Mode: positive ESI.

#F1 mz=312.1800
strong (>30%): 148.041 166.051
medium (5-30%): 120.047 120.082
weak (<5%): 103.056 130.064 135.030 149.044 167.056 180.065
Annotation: By mass alone: 120.082 C8H10N+. Commonly read as 120.082 (phenylalanine immonium), though other structures fit. Ranked ion formulas (unconfirmed): C16H26NO5+ (84% of fragment height). RT 2.7 min.

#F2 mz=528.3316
strong (>30%): 175.149 [C13H19+] 177.129 [C12H17O+] 201.165 [C15H21+] 215.180 [C16H23+] 236.092 [C12H14NO4+] 339.269 [C24H35O+] 492.310 493.315
medium (5-30%): 149.133 [C11H17+] 161.132
Annotation: The ion is C31H46NO6+. Likely class: Steroids and steroid derivatives. RT 6.1 min.

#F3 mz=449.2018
strong (>30%): 207.093 [C14H11N2+] 235.098
medium (5-30%): 178.079 180.080 [C7H15ClNO2+] 190.068 [C14H8N+] 191.073 206.084 208.095 238.125 [C16H16NO+] 291.152
Annotation: Likely NC(=O)C(CCN1CCC(O)(c2ccc(Cl)cc2)CC1)(c1ccccc1)c1ccccc1 (C27H29ClN2O2, [M+H]+). Likely class: Benzene and substituted derivatives. A better scan would help confirm this. RT 4.6 min.
Ranked candidates for C27H29ClN2O2 [M+H]+: NC(=O)C(CCN1CCC(O)(c2ccc(Cl)cc2)CC1)(c1ccccc1)c1ccccc1, p=0.71 | something else, p=0.29

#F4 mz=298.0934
strong (>30%): 148.041 [C8H6NO2+] 166.051 [C8H8NO3+]
medium (5-30%): 120.046 [C7H6NO+] 149.045 268.110 269.113 283.133
weak (<5%): 135.033 266.129
Annotation: Likely formula C13H15NO7 ([M+H]+, ion C13H16NO7+). RT 3.3 min.

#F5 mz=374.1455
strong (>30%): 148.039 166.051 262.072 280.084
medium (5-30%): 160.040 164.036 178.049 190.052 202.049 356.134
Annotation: Reads as calcium adduct ion (CaC13H29NO7Na+). RT 0.7 min.

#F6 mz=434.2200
strong (>30%): 207.093 [C14H11N2+] 235.097
medium (5-30%): 180.082 [C13H10N+] 190.067 [C14H8N+] 206.086 208.096 289.134 [C19H17N2O+] 306.172 [C18H20N5+] 431.279 432.278
Annotation: The ion is C24H28N5O3+. RT 5.2 min.
Ranked candidates: Valeryl-4-hydroxyvalsartan, CC(O)CCC(=O)N(Cc1ccc(-c2ccccc2-c2nn[nH]n2)cc1)C(C(=O)O)C(C)C as [M+H-H2O]+, p=0.30 | C=CCCC(=O)N(Cc1ccc(-c2ccccc2-c2nn[nH]n2)cc1)C(C(=O)O)C(C)C as [M+H]+, p=0.27 | something else, p=0.43

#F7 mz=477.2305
strong (>30%): 266.155
medium (5-30%): 210.133 267.159 475.339
weak (<5%): 268.166
Annotation: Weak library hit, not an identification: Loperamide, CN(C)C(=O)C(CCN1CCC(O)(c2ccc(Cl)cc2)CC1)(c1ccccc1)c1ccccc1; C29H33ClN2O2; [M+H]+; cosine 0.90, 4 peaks. RT 5.3 min.

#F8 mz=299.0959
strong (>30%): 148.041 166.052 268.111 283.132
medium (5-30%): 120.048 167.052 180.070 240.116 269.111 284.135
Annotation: Tentative composition C13H16NO7+. The selected precursor is its M+1 isotope peak. RT 3.4 min.

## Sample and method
Organism: Homo sapiens
MS platform: impact
Clinical group: Crohn's disease
Material: feces
Treatment: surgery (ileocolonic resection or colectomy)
Dataset: SEED Grants - IBD Fecal
